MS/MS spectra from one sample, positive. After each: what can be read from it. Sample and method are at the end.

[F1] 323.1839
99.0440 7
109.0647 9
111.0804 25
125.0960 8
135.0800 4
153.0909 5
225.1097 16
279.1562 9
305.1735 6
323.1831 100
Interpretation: Tentative formulas, best first: C16H28NaO5+ (score 0.19, explains 100%). Losses from the precursor: H2O to 305.1735. Fragments with one fitting formula: 125.0960 C8H13O+, 111.0804 C7H11O+, 109.0647 C7H9O+, 99.0440 C5H7O2+. tR 199 s.

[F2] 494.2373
99.0805 15 C6H11O+
199.0748 12 C13H11O2+
211.0752 22 C14H11O2+
223.0752 33 C15H11O2+
225.0913 8 C15H13O2+
237.0910 55 C16H13O2+
251.1059 21 C17H15O2+
261.1269 24 C19H17O+
279.1378 100
297.1486 93 C19H21O3+
Interpretation: The ion is C25H36NO9+. tR 200 s.

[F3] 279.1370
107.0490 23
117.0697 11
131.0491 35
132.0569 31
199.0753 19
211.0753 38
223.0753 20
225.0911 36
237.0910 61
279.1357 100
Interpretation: Tentative formulas, best first: C19H19O2+ (score 0.83, explains 100%); C11H23N2O4S+ (score 0.11, explains 100%). Assuming C19H19O2+: fragments: 237.0910 C16H13O2+, 225.0911 C15H13O2+, 223.0753 C15H11O2+, 211.0753 C14H11O2+, 199.0753 C13H11O2+, 131.0491 C9H7O+, 117.0697 C9H9+, 107.0490 C7H7O+. Losses from the precursor: C3H6 to 237.0910, C4H8 to 223.0753, C5H8 to 211.0753. tR 200 s.

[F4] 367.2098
167.0677 4 C7H12NaO3+
233.1151 4 C12H18NaO3+
251.1253 87 C12H20NaO4+
265.1411 4 C13H22NaO4+
291.1564 6 C15H24NaO4+ loss of C3H8O2
293.1357 11 C14H22NaO5+ loss of C4H10O
309.1671 20 C15H26NaO5+ loss of C3H6O
349.1987 14 C18H30NaO5+ loss of H2O
367.2092 100 C18H32NaO6+ (precursor)
Interpretation: Ion C18H32NaO6+, likely [M+Na]+ of C18H32O6; structure open. tR 202 s.

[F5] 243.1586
81.0700 19 C6H9+
95.0490 18 C6H7O+
107.0855 21 C8H11+
111.0801 27 C7H11O+
119.0854 17 C9H11+
139.0753 32 C8H11O2+
197.0763 18
207.1377 35 C13H19O2+ loss of 2 H2O
220.0925 100
225.1484 23 C13H21O3+ loss of H2O
Interpretation: Ion formula probably C13H23O4+. tR 207 s.

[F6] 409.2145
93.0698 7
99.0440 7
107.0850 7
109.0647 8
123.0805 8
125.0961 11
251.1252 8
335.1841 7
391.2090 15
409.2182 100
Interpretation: Fragments with one fitting formula: 125.0961 C8H13O+, 123.0805 C8H11O+, 109.0647 C7H9O+, 107.0850 C8H11+, 99.0440 C5H7O2+, 93.0698 C7H9+. tR 209 s.

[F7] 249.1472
107.0853 11 C8H11+
109.0647 12 C7H9O+
121.0648 14 C8H9O+
133.1011 13 C10H13+
145.1012 12 C11H13+
163.1117 22 C11H15O+ loss of C4H6O2
189.1274 12 C13H17O+ loss of C2H4O2
191.1063 22 C12H15O2+ loss of C3H6O
231.1384 16 C15H19O2+ loss of H2O
249.1470 100 C15H21O3+ (precursor)
Interpretation: The ion is C15H21O3+. This scan alone may not settle the call. tR 210 s.

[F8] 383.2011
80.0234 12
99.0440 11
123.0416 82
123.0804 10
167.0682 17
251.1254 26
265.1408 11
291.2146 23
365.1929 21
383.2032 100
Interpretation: Fragments with one fitting formula: 123.0804 C8H11O+, 99.0440 C5H7O2+. tR 214 s.

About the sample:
Source given for the study: Homo sapiens
Mass spectrometer: Q Exactive
Run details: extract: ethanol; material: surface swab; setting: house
Data set: Homechem LCMS data
Accession: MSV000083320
